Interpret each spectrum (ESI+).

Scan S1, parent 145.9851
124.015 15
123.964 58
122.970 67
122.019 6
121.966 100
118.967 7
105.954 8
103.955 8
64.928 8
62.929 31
Likely inorganic or metal-containing ion. Eluted at 714 s.

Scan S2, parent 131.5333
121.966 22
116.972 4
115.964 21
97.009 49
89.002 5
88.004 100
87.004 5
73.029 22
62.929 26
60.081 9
Likely inorganic or metal-containing ion. A better scan would help confirm this. Eluted at 715 s.

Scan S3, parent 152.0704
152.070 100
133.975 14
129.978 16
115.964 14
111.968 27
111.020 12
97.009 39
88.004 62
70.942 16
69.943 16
Ion formula probably C8H10NO2+. The call may need more than this one scan. Much of the strong signal is not assigned to this ion. Eluted at 715 s.

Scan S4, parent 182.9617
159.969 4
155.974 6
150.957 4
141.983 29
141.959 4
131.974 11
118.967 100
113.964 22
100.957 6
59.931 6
Likely inorganic or metal-containing ion. Eluted at 716 s.

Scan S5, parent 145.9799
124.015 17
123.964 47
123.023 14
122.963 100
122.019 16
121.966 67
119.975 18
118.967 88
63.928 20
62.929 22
Likely inorganic or metal-containing ion. Eluted at 716 s.

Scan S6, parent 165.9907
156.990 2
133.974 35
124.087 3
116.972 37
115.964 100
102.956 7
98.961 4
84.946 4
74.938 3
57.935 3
Likely inorganic or metal-containing ion. Eluted at 716 s.

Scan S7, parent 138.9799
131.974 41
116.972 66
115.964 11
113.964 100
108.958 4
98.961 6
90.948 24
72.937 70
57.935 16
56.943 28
Likely inorganic or metal-containing ion. Eluted at 717 s.

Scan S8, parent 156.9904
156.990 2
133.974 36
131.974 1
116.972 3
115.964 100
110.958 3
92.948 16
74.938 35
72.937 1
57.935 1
Likely inorganic or metal-containing ion. Eluted at 717 s.

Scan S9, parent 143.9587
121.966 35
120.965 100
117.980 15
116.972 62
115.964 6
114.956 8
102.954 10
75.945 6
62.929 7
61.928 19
Likely inorganic or metal-containing ion. Eluted at 717 s.

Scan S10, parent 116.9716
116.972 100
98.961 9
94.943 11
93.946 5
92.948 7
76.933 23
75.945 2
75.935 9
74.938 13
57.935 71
Likely inorganic or metal-containing ion. Eluted at 717 s.

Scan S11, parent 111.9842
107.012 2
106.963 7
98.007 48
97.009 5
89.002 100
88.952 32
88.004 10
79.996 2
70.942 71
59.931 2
Likely inorganic or metal-containing ion. A better scan would help confirm this. Eluted at 717 s.

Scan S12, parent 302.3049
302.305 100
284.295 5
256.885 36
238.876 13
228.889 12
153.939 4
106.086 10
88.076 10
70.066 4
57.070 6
Ion formula C18H40NO2+; adduct and structure open. Eluted at 718 s.

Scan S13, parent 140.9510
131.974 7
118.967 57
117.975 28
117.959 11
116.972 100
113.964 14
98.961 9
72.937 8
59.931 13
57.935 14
Likely inorganic or metal-containing ion. Eluted at 718 s.

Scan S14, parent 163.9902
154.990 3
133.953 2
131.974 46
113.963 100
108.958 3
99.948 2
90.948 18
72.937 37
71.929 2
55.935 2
Likely inorganic or metal-containing ion. Eluted at 718 s.

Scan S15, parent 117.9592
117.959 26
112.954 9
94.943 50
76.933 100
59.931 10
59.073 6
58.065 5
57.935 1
Likely inorganic or metal-containing ion. Eluted at 718 s.

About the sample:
Source given for the study: environmental samples
Acquired on: Q Exactive
Method: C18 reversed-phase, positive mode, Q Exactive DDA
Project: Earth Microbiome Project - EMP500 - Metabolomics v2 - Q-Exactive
